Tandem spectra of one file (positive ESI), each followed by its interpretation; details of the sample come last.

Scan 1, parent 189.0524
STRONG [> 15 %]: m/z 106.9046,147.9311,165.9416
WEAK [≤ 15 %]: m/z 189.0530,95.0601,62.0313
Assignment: Composition C6H14KO4+; not identified further. Another ion of the same compound would help confirm this. Some main peaks are unassigned, so the spectrum may be mixed. RT 1.2 min.

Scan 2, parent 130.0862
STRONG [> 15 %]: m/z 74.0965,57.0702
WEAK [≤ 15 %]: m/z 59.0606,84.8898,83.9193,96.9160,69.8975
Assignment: Ion C6H12NO2+, likely [M+H]+ of C6H11NO2; structure open. RT 1.2 min.
Peaks:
57.0702 C4H9+ (loss of C2H3NO2)
74.0965 C4H12N+ (loss of C2O2)

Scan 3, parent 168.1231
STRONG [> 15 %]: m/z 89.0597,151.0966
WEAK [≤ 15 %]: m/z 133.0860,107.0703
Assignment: Likely Triethylene glycol, OCCOCCOCCO (C6H14O4, [M+NH4]+). Likely class: Organooxygen compounds. RT 1.2 min.
Peaks:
89.0597 C4H9O2+ (loss of C2H9NO2)
107.0703 C4H11O3+ (loss of C2H7NO)
133.0860 C6H13O3+ (loss of H2O + NH3)
151.0966 C6H15O4+ (loss of NH3)
Candidates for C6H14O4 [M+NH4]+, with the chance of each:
Triethylene glycol, OCCOCCOCCO (0.81)
something else (0.19)

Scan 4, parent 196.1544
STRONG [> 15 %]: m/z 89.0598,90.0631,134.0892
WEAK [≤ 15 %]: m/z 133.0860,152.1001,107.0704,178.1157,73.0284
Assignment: Tentative composition C8H22NO4+. Some main peaks are unassigned, so the spectrum may be mixed. RT 1.3 min.

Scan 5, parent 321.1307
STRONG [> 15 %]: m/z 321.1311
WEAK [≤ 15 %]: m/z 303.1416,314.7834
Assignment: Composition C12H26KO7+; not identified further. Another ion of the same compound would help confirm this. RT 1.3 min.

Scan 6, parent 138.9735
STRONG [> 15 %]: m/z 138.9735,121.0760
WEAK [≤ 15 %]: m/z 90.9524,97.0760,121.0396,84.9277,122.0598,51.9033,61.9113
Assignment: Unassigned. RT 1.3 min.

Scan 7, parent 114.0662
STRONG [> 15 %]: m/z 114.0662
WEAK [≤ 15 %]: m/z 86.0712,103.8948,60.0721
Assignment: Ion C4H8N3O+, likely [M+H]+ of C4H7N3O; structure open. RT 1.3 min.

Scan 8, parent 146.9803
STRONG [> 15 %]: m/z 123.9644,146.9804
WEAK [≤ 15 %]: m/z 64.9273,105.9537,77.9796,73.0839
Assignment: Reads as magnesium adduct ion (MgC2H4N2O2Cl+). RT 1.3 min.

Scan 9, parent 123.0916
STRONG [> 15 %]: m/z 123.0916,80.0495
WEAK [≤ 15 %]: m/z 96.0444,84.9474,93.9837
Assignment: Ion C7H11N2+, likely [M+H]+ of C7H10N2; structure open. RT 1.4 min.

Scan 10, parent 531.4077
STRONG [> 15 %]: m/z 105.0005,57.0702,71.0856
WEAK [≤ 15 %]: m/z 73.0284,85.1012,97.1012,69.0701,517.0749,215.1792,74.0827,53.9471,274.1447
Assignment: [M+H]+ of C30H58O5S; probably CCCCCCCCCCCCOC(=O)CCSCCC(=O)OCCCCCCC(O)CCCCC or a near isomer. Likely class: Carboxylic acids and derivatives. RT 1.4 min.
Peaks:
57.0702 C4H9+
69.0701 C5H9+
71.0856 C5H11+
73.0284 C3H5O2+
85.1012 C6H13+
97.1012 C7H13+
105.0005 C3H5O2S+
215.1792 C16H23+
Candidates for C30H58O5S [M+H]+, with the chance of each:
Didodecyl 3,3'-sulphinylbispropionate, CCCCCCCCCCCCOC(=O)CC[S+]([O-])CCC(=O)OCCCCCCCCCCCC (0.30)
CCCCCCCCCCCCOC(=O)CCSCCC(=O)OCCCCCCC(O)CCCCC (0.05)
CCCCCCCCCCCCOC(=O)CCSCC(O)C(=O)OCCCCCCCCCCCC (0.04)
CC(C)CCCCCCCCCOC(=O)CC[S+]([O-])CCC(=O)OCCCCCCCCCC(C)C (in silico) (0.03)
CCCCCCCCCCCCOC(=O)CCSCCC(=O)OCCCCCCCCCCCCO (in silico) (0.03)
something else (0.55)

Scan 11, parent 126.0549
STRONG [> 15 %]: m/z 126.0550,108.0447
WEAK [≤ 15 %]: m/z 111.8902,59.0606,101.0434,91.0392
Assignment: Ion C6H8NO2+, likely [M+H]+ of C6H7NO2; structure open. RT 1.4 min.
Peaks:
108.0447 C6H6NO+ (loss of H2O)
126.0550 C6H8NO2+ (precursor)

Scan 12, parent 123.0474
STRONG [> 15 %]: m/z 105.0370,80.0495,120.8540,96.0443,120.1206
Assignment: Precursor loses H2O to 105.0370. RT 1.5 min.

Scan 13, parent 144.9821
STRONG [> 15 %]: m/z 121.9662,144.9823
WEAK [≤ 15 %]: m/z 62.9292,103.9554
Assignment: Likely inorganic or metal-containing ion. RT 1.5 min.

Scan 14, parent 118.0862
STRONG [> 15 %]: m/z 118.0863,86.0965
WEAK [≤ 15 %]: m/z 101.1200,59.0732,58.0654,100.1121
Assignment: Composition C5H12NO2+; not identified further. RT 1.5 min.

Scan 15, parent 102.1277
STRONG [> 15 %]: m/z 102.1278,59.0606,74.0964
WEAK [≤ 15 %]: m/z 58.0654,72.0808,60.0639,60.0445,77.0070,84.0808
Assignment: Composition C6H16N+; not identified further. RT 1.5 min.

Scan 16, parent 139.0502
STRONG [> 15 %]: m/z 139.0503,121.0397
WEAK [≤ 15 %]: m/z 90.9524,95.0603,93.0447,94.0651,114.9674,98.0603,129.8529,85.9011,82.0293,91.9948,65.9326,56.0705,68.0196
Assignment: Ion C6H7N2O2+, likely [M+H]+ of C6H6N2O2; structure open. This scan alone may not settle the call. RT 1.5 min.
Peaks:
82.0293 C4H4NO+ (loss of C2H3NO)
93.0447 C5H5N2+ (loss of CH2O2)
95.0603 C5H7N2+ (loss of CO2)
121.0397 C6H5N2O+ (loss of H2O)
139.0503 C6H7N2O2+ (precursor)
Candidates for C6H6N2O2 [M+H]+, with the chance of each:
Urocanic acid, O=C(O)C=Cc1cnc[nH]1 (0.32)
Nicoxamat, O=C(NO)c1cccnc1 (0.09)
2-aminonicotinic acid, Nc1ncccc1C(=O)O (0.06)
something else (0.53)

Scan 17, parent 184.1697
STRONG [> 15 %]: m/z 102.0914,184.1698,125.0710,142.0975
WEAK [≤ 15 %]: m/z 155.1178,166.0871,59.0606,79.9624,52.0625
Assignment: Low-mass fragments fit 102.0914 C5H12NO+. Formula candidates: C11H22NO+ (score 0.08, explains 32%). RT 1.5 min.

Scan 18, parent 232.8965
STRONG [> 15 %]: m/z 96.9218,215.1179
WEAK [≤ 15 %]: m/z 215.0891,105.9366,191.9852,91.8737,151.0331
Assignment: Likely inorganic or metal-containing ion. RT 1.5 min.

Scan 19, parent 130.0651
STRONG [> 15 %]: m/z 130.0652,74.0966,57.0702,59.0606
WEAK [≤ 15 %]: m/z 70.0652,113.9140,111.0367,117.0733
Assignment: Tentative composition C9H8N+. RT 1.5 min.

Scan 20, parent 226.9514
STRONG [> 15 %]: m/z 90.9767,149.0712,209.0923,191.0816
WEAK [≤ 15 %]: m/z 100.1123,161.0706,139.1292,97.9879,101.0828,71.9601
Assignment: No annotation. RT 1.5 min.

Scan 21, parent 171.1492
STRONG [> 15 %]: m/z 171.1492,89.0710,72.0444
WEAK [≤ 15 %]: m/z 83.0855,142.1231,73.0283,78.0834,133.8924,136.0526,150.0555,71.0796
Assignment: [M+H]+ of C9H18N2O; a weak lead is 3-Cyclohexyl-1,1-dimethylurea, CN(C)C(=O)NC1CCCCC1 or something close to it. RT 1.6 min.
Peaks:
72.0444 C3H6NO+ (loss of C6H13N)
83.0855 C6H11+ (loss of C3H8N2O)
89.0710 C3H9N2O+ (loss of C6H10)
142.1231 C8H16NO+ (loss of CH3N)
171.1492 C9H19N2O+ (precursor)
Candidates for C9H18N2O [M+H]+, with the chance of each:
3-Cyclohexyl-1,1-dimethylurea, CN(C)C(=O)NC1CCCCC1 (0.32)
something else (0.68)

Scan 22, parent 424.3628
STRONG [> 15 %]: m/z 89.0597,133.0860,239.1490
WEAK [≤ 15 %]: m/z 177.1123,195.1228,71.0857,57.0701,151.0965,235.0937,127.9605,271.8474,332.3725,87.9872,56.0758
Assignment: [M+NH4]+ of C22H46O6; probably Laureth-5, CCCCCCCCCCCCOCCOCCOCCOCCOCCO or a near isomer. Likely class: Organooxygen compounds. RT 1.6 min.
Peaks:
57.0701 C4H9+
71.0857 C5H11+
151.0965 C6H15O4+
195.1228 C8H19O5+
239.1490 C10H23O6+
Candidates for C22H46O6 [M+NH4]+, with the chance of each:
Laureth-5, CCCCCCCCCCCCOCCOCCOCCOCCOCCO (0.24)
CCCCCCCCCCC(C)OCCOCCOCCOCCOCCO (0.17)
CCCCCCCCCC(CC)OCCOCCOCCOCCOCCO (0.09)
CCCCCCCC(CCCC)OCCOCCOCCOCCOCCO (0.04)
something else (0.46)

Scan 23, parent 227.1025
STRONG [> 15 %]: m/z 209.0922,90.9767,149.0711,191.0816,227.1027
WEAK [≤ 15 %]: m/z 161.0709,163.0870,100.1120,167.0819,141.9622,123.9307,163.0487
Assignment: Ion C10H15N2O4+, likely [M+H]+ of C10H14N2O4; structure open. RT 1.6 min.
Peaks:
149.0711 C8H9N2O+ (loss of C2H6O3)
161.0709 C9H9N2O+ (loss of CH6O3)
163.0870 C9H11N2O+ (loss of CH2O2 + H2O)
167.0819 C8H11N2O2+ (loss of C2H4O2)
191.0816 C10H11N2O2+ (loss of 2 H2O)
209.0922 C10H13N2O3+ (loss of H2O)
227.1027 C10H15N2O4+ (precursor)

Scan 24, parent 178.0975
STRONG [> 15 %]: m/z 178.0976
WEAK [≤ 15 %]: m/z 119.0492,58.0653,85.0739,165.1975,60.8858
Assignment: Ion C9H12N3O+, likely [M+H]+ of C9H11N3O; structure open. RT 1.6 min.
Peaks:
58.0653 C3H8N+
119.0492 C8H7O+ (loss of CH5N3)
178.0976 C9H12N3O+ (precursor)

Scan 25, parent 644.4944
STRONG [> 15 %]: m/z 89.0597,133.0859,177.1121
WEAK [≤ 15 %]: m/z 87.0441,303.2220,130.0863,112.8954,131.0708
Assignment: Ion C32H70NO11+, likely [M+NH4]+ of C32H66O11; structure open. Likely class: Organooxygen compounds. RT 1.6 min.
Peaks:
87.0441 C4H7O2+
89.0597 C4H9O2+
133.0859 C6H13O3+
177.1121 C8H17O4+
Candidates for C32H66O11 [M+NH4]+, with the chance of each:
CCCCCCCCCCCCOCCOCCOCCOCCOCCOCCOCCOCCOCCOCCO (0.20)
CC(C)CC(C)CC(CC(C)C)OCCOCCOCCOCCOCCOCCOCCOCCOCCOCCO (0.06)
CCCCCCCCCCC(C)OCCOCCOCCOCCOCCOCCOCCOCCOCCOCCO (in silico) (0.04)
something else (0.70)

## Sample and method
Organism: Komagataella phaffii
Mass spectrometer: Q Exactive HF
Preparation in this study: HILIC separation on ACQUITY UPLC BEH Amide column (2.1x100 mm, 1.7 um); A: water, 10 mM ammonium formate, 0.1% formic acid; B: 80% acetonitrile, same additives; Q Exactive HF, data-dependent MS/MS.
Sample metadata: carbon isotope: 12C (unlabelled); method: HILIC BEH Amide, positive mode, ddMS2, Q Exactive HF
Data set: Komagataella phaffii metabolites BEH Amide 10mM HCOONH4 15min
Accession: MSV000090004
